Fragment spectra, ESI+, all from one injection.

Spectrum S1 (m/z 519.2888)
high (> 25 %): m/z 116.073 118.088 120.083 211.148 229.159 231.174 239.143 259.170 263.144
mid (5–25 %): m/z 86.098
C26H39N4O7+; most likely C26H38N4O7 as [M+H]+. No structure assigned. This scan alone may not settle the call. Observed at 215 s.

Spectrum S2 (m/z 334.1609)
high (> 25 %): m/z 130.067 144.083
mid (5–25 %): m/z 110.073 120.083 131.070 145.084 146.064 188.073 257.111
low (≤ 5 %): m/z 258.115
C20H20N3O2+; most likely C20H19N3O2 as [M+H]+. No structure assigned. Likely class: Indoles and derivatives. Observed at 236 s.
Possible structures for C20H19N3O2 [M+H]+ (probability): O=C(O)C(Cc1c[nH]c2ccccc12)NCc1c[nH]c2ccccc12 (0.30) | CC1(OC(=O)C(N)Cc2c[nH]c3ccccc23)C=Nc2ccccc21 (0.05) | other (0.65)

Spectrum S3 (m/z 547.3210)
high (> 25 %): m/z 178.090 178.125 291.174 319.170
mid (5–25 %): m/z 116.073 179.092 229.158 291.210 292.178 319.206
C28H43N4O7+; most likely C28H42N4O7 as [M+H]+. No structure assigned. Observed at 245 s.

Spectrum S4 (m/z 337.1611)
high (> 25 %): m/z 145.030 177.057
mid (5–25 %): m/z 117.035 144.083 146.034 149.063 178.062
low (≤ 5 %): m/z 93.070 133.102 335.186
Likely COc1cc(C=CC(=O)NCCc2c[nH]c3ccccc23)ccc1O (C20H20N2O3, [M+H]+). Observed at 292 s.
Possible structures for C20H20N2O3 [M+H]+ (probability): COc1cc(C=CC(=O)NCCc2c[nH]c3ccccc23)ccc1O (0.73) | other (0.27)

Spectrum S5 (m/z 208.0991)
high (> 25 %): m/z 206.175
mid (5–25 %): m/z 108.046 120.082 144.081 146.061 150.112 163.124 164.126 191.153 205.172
Best ion formula, uncertain: C11H14NO3+. This spectrum alone may not be enough to confirm it. Much of the strong signal is not assigned to this ion. Observed at 189 s.

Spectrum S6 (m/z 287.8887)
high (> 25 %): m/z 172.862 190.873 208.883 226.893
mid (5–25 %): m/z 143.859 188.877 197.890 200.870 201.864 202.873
Reads as inorganic or metal-containing ion. Observed at 748 s.

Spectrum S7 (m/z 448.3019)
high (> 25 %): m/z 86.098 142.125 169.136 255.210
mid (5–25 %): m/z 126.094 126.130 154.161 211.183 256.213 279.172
By mass alone: 154.161 C10H20N+, 142.125 C8H16NO+, 86.098 C5H12N+. Possible markers: 86.098 (leucine or isoleucine immonium). Observed at 289 s.

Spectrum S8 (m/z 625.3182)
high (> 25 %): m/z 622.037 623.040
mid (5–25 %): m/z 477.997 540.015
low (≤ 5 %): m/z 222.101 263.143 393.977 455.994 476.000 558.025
Best ion formula, uncertain: C29H45N4O11+. This scan alone may not settle the call. Much of the strong signal is not assigned to this ion. Observed at 218 s.

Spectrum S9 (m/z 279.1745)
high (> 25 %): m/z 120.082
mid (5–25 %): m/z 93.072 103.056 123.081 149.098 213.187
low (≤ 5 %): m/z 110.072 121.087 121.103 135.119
Likely H-Ile-Phe, CCC(C)C(N)C(=O)NC(Cc1ccccc1)C(=O)O or a close isomer (C15H22N2O3, [M+H]+). Likely class: Carboxylic acids and derivatives. Observed at 226 s.
Possible structures for C15H22N2O3 [M+H]+ (probability): H-Phe-Leu-OH, CC(C)CC(NC(=O)C(N)Cc1ccccc1)C(=O)O (0.13) | H-Ile-Phe, CCC(C)C(N)C(=O)NC(Cc1ccccc1)C(=O)O (0.04) | Phenylalanylisoleucine, CCC(C)C(NC(=O)C(N)Cc1ccccc1)C(=O)O (0.04) | other (0.79)

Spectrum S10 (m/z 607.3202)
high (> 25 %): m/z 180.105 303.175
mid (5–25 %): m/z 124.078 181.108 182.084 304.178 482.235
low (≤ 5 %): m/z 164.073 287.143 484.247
C33H43N4O7+; most likely C33H42N4O7 as [M+H]+. No structure assigned. Likely class: Tetrapyrroles and derivatives. Observed at 280 s.

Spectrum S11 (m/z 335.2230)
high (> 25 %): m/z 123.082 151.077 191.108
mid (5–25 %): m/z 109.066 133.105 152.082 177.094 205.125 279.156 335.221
Best ion formula, uncertain: C20H31O4+. This scan alone may not settle the call. Observed at 358 s.

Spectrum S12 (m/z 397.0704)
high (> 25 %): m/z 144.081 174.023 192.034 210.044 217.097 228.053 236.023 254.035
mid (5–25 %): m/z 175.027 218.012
Formula candidates: C16H17N2O8S+ 0.11. Observed at 129 s.

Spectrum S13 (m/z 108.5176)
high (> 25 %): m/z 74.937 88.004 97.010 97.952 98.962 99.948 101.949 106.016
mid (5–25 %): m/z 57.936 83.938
Reads as inorganic or metal-containing ion. Observed at 738 s.

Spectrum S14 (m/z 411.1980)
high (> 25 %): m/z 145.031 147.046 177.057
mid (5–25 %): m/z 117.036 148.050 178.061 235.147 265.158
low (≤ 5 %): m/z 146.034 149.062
Likely COc1cc(C=CC(=O)NCCCCNC(=O)C=Cc2ccc(O)cc2)ccc1O (C23H26N2O5, [M+H]+). Likely class: Cinnamic acids and derivatives. This scan alone may not settle the call. Observed at 252 s.
Possible structures for C23H26N2O5 [M+H]+ (probability): COc1cc(C=CC(=O)NCCCCNC(=O)C=Cc2ccc(O)cc2)ccc1O (0.73) | other (0.27)

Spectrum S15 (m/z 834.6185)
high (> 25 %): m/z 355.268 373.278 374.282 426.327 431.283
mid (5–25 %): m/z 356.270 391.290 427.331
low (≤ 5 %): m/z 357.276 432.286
Tentatively cholic acid, CC(CCC(=O)O)C1CCC2C3C(O)CC4CC(O)CCC4(C)C3CC(O)C12C or a related isomer (C24H40O5, [2M+NH4]+). Another ion of the same compound would help confirm this. Observed at 321 s.

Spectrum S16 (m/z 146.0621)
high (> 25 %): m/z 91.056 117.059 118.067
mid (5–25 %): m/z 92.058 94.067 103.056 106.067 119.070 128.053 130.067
Losses from the precursor: CO to 118.067, HNCO to 103.056. Best ion formula, uncertain: C9H8NO+. This scan alone may not settle the call. Observed at 206 s.

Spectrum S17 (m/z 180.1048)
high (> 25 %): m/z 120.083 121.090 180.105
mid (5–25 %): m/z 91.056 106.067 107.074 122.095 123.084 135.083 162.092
Losses from the precursor: CH3NO to 135.083, C2H4O2 to 120.083. Formula candidates: C10H14NO2+ 0.74. If right, neutral C10H13NO2, [M+H]+. Observed at 262 s.

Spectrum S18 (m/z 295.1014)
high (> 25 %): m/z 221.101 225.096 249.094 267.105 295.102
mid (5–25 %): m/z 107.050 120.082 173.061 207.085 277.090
Losses from the precursor: H2O to 277.090, CO to 267.105, CH2O2 to 249.094, C2H2O3 to 221.101. Observed at 231 s.

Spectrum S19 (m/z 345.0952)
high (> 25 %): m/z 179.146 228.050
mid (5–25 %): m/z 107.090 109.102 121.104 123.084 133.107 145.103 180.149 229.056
By mass alone: 109.102 C8H13+. Observed at 303 s.

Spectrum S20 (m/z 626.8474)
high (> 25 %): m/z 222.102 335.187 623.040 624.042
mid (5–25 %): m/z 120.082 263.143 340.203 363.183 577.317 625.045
Unassigned. Observed at 222 s.

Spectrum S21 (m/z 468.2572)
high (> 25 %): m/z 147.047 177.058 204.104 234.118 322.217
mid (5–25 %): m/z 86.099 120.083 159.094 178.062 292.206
Tentatively COc1cc(C=CC(=O)NCCCN(CCCCN)C(=O)C=Cc2ccc(O)cc2)ccc1O or a related isomer (C26H33N3O5, [M+H]+). Observed at 215 s.
Possible structures for C26H33N3O5 [M+H]+ (probability): COc1cc(C=CC(=O)NCCCN(CCCCN)C(=O)C=Cc2ccc(O)cc2)ccc1O (0.14) | COc1cc(C=CC(=O)N(CCCCN)CCCNC(=O)C=Cc2ccc(O)cc2)ccc1O (0.09) | COc1cc(C=CC(=O)NCCCNCCCCNC(=O)C=Cc2ccc(O)cc2)ccc1O (0.04) | COc1cc(C=CC(=O)N(CCCN)CCCCNC(=O)C=Cc2ccc(O)cc2)ccc1O (0.03) | COc1cc(C=CC(=O)NCCCCNCCCNC(=O)C=Cc2ccc(O)cc2)ccc1O (0.03) | other (0.67)

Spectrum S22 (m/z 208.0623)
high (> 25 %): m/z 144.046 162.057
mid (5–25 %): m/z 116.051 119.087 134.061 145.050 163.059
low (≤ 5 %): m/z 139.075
Losses from the precursor: CH2O2 to 162.057, CH2O2 + H2O to 144.046, C2H2O3 to 134.061. Best ion formula, uncertain: C10H10NO4+. This scan alone may not settle the call. Observed at 357 s.

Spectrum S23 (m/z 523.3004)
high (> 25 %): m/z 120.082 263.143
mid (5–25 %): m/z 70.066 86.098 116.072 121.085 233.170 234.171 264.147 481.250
C29H39N4O5+; most likely C29H38N4O5 as [M+H]+. No structure assigned. This scan alone may not settle the call. Observed at 251 s.
Possible structures for C29H38N4O5 [M+H]+ (probability): CCC(C)C(NC(=O)C(N)Cc1ccccc1)C(=O)N1CCCC1C(=O)NC(Cc1ccccc1)C(=O)O (in silico) (0.08) | CC(C)CC(NC(=O)C(N)Cc1ccccc1)C(=O)N1CCCC1C(=O)NC(Cc1ccccc1)C(=O)O (in silico) (0.07) | other (0.85)

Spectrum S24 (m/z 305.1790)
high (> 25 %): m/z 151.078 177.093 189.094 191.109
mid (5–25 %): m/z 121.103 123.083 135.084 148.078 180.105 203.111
Best ion formula, uncertain: C18H25O4+. This scan alone may not settle the call. Observed at 294 s.

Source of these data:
Organism: Mus musculus
MS platform: maXis
Preparation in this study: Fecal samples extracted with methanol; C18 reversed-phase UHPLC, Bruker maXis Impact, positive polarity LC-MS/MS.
Material: feces
Extract: methanol
Method: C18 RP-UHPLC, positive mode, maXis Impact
Dataset: SEED Mouse Fecal
Keywords: mouse, fecal, SEED
